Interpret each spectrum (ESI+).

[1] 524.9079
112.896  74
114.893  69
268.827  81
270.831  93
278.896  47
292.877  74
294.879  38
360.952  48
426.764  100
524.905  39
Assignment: Reads as inorganic or metal-containing ion. (p = 0.80). Retention 24 s.

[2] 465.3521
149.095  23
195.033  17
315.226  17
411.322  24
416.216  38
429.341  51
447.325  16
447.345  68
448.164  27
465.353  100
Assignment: Losses from the precursor: H2O to 447.345, 3 H2O to 411.322. Formula: undetermined. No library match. Retention 45 s.

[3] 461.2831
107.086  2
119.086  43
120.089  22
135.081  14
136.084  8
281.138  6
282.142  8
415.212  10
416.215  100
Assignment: Fragments with one fitting formula: 135.081 C9H11O+, 119.086 C9H11+. Formula: undetermined. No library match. Retention 48 s.

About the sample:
Organism or sample type: Homo sapiens
Study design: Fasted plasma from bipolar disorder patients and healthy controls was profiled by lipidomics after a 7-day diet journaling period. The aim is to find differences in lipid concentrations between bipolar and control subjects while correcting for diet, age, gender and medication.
Sample metadata: material: fasted plasma; method: positive mode QTOF; clinical group: healthy control
Dataset: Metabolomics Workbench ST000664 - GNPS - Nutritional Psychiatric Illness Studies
